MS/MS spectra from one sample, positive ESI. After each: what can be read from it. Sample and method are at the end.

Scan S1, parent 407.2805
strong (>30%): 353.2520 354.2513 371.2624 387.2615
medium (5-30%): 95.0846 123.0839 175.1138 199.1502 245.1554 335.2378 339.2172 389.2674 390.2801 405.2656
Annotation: Composition C24H39O5+; not identified further. tR 303 s.

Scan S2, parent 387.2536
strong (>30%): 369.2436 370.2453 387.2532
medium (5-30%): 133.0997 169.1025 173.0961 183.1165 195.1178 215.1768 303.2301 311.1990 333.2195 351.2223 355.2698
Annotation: Tentative composition C24H35O4+. tR 351 s.

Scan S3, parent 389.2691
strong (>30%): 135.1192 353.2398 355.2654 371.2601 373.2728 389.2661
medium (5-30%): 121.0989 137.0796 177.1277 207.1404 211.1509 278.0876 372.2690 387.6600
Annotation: Losses from the precursor: H2O to 371.2601. No formula scored well. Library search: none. tR 332 s.

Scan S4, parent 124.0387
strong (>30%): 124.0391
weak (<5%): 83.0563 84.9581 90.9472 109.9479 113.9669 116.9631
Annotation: Tentative composition C6H6NO2+. This scan alone may not settle the call. tR 297 s.

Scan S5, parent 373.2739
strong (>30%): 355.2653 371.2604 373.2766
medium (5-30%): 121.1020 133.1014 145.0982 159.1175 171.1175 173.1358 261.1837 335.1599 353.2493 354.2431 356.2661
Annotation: Tentative composition C24H37O3+. tR 326 s.

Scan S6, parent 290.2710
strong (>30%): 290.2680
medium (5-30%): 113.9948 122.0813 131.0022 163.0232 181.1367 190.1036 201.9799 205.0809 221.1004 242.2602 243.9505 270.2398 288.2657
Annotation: Tentative composition C16H36NO3+. This scan alone may not settle the call. tR 350 s.

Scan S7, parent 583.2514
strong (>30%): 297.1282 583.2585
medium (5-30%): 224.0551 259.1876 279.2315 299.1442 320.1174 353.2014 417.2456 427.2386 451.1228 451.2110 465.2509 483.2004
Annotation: Tentative composition C33H35N4O6+. This scan alone may not settle the call. Confidence 0.75. tR 350 s.
Annotated peaks: 224.0551 C10H10NO5+; 297.1282 C22H17O+; 299.1442 C22H19O+; 320.1174 C22H14N3+; 353.2014 C25H25N2+; 427.2386 C28H31N2O2+ (C5H4N2O4 lost); 483.2004 C28H27N4O4+ (C5H8O2 lost); 583.2585 C33H35N4O6+ (precursor)

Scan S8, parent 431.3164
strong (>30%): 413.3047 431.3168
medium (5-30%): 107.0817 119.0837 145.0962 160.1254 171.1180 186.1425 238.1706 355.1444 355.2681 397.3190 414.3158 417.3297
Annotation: Tentative composition C27H43O4+. tR 302 s.

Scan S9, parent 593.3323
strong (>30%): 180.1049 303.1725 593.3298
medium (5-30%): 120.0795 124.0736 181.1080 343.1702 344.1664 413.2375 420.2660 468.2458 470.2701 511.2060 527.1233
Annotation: Likely formula C33H44N4O6 ([M+H]+, ion C33H45N4O6+). Likely class: Tetrapyrroles and derivatives. Confidence 0.89. tR 350 s.
Annotated peaks: 120.0795 C8H10N+; 343.1702 C24H23O2+; 344.1664 C23H22NO2+; 468.2458 C26H34N3O5+ (C7H11NO lost); 470.2701 C31H36NO3+ (C2H9N3O3 lost)
Possible structures for C33H44N4O6 [M+H]+ (probability): Urobilinogen, CCC1=C(C)C(Cc2[nH]c(Cc3[nH]c(CC4NC(=O)C(C)=C4CC)c(C)c3CCC(=O)O)c(CCC(=O)O)c2C)NC1=O, p=47%; CCC1=C(C)C(Cc2[nH]c(Cc3[nH]c(CC4NC(=O)C(CC)=C4C)c(C)c3CCC(=O)O)c(CCC(=O)O)c2C)NC1=O, p=4%; CCC1=C(C)C(Cc2[nH]c(Cc3[nH]c(C=C4NC(=O)C(C)C4CC)c(C)c3CCC(=O)O)c(CCC(=O)O)c2C)NC1=O, p=3%; not listed, p=46%

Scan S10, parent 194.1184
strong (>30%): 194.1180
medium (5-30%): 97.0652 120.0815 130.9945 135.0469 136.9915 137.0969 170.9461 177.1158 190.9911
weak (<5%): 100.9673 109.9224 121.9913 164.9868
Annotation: Composition C11H16NO2+; not identified further. This scan alone may not settle the call. tR 334 s.

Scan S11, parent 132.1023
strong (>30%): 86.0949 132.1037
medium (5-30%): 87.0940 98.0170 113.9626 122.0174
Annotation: By mass alone: 86.0949 C5H12N+. Candidate ion formulas, none certain: C6H14NO2+ 0.22. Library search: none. tR 330 s.

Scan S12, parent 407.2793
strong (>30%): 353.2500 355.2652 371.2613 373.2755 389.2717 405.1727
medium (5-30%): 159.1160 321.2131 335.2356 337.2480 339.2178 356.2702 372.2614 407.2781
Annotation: Composition C24H39O5+; not identified further. tR 329 s.

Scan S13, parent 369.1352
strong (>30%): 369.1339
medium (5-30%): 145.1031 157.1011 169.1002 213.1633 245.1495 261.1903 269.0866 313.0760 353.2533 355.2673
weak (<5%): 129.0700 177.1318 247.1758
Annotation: Tentative composition C16H26NaO6S+. Another ion of the same compound would help confirm this. tR 295 s.

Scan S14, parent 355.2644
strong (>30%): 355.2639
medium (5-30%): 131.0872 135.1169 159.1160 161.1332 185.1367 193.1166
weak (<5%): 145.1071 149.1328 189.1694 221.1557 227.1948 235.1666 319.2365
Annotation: Tentative composition C24H35O2+. tR 322 s.

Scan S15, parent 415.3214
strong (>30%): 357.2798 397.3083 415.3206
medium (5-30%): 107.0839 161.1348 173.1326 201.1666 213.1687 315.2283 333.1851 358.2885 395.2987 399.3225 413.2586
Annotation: Composition C27H43O3+; not identified further. tR 351 s.

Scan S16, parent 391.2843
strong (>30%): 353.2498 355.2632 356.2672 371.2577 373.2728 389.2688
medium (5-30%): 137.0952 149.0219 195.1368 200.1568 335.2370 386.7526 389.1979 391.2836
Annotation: Composition C24H39O4+; not identified further. tR 298 s.

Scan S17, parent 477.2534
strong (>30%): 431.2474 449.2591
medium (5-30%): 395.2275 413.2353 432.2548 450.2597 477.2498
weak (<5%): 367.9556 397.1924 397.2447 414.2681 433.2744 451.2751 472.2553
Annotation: Losses from the precursor: CO to 449.2591, CH2O2 to 431.2474, CH2O2 + H2O to 413.2353. No formula scored well. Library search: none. tR 355 s.

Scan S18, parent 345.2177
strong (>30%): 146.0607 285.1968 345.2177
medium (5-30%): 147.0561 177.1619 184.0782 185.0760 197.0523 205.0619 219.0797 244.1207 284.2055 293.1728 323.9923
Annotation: Tentative composition C20H29N2O3+. Confidence 0.59. tR 352 s.
Annotated peaks: 146.0607 C9H8NO+ (C11H21NO2 lost); 147.0561 C8H7N2O+ (C12H22O2 lost); 177.1619 C13H21+ (C7H8N2O3 lost); 205.0619 C10H9N2O3+ (C10H20 lost); 285.1968 C18H25N2O+ (C2H4O2 lost); 345.2177 C20H29N2O3+ (precursor)

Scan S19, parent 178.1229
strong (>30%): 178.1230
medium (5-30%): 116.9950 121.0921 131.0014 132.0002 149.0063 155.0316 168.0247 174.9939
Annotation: Tentative composition C11H16NO+. This scan alone may not settle the call. tR 358 s.

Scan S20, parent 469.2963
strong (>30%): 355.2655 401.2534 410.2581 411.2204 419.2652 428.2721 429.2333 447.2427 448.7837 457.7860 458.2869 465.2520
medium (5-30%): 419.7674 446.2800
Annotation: Tentative composition C27H42NaO5+. Another ion of the same compound would help confirm this. Some main peaks are unassigned, so the spectrum may be mixed. tR 304 s.

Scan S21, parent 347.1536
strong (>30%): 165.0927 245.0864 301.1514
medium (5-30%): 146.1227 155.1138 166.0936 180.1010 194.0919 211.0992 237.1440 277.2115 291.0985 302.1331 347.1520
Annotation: Likely formula C16H26O6S ([M+H]+, ion C16H27O6S+). This scan alone may not settle the call. Confidence 0.74. tR 296 s.
Annotated peaks: 211.0992 C8H19O4S+ (C8H8O2 lost); 245.0864 C11H17O4S+ (C5H10O2 lost); 347.1520 C16H27O6S+ (precursor)

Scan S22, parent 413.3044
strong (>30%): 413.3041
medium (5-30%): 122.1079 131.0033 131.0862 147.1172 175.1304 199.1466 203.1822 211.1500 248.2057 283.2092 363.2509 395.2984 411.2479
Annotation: Tentative composition C27H41O3+. tR 345 s.

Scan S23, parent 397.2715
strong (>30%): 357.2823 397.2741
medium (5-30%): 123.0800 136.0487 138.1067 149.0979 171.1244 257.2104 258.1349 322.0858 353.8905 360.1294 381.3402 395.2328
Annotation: Composition C24H38NaO3+; not identified further. Another ion of the same compound would help confirm this. tR 340 s.

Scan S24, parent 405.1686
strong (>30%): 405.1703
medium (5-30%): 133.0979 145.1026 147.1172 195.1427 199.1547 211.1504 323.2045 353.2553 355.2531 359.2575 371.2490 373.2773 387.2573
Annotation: By mass alone: 147.1172 C11H15+. No formula scored well. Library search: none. tR 333 s.

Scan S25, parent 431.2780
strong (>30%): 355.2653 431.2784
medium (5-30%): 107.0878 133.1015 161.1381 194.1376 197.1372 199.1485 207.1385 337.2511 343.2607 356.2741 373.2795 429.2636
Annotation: Composition C24H40NaO5+; not identified further. This scan alone may not settle the call. Confidence 0.91. tR 320 s.
Annotated peaks: 133.1015 C10H13+; 199.1485 C15H19+; 207.1385 C13H19O2+; 355.2653 C24H35O2+ (H5NaO3 lost); 431.2784 C24H40NaO5+ (precursor)

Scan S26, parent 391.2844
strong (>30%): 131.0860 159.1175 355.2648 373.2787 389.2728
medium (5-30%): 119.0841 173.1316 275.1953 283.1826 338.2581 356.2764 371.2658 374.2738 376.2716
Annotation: Tentative composition C24H39O4+. Some main peaks are unassigned, so the spectrum may be mixed. tR 348 s.

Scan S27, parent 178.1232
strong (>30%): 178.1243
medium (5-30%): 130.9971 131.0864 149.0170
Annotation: Tentative composition C11H16NO+. This scan alone may not settle the call. tR 314 s.

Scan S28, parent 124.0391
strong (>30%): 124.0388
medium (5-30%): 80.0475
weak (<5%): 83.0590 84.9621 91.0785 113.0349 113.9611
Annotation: Tentative composition C6H6NO2+. tR 328 s.

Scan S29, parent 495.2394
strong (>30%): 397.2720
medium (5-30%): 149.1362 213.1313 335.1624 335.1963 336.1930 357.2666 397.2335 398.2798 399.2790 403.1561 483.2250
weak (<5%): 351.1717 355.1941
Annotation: Tentative composition C24H40NaO7S+. This scan alone may not settle the call. Confidence 0.77. tR 340 s.
Annotated peaks: 213.1313 C12H21OS+; 335.1624 C17H28NaO3S+ (C7H12O4 lost); 357.2666 C20H37O5+ (C4H3NaO2S lost); 397.2720 C24H38NaO3+ (H2O4S lost)

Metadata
Organism: Mus musculus
Acquired on: maXis
Health: obese no IgA
Extract: ethanol-water (9:1)
Treatment: high-fat diet
Material: feces
Strain: C57Bl/6
Method: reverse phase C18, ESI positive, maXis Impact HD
Time: 11 months
Genotype: Iga knockout
Antibiotics: none
Project: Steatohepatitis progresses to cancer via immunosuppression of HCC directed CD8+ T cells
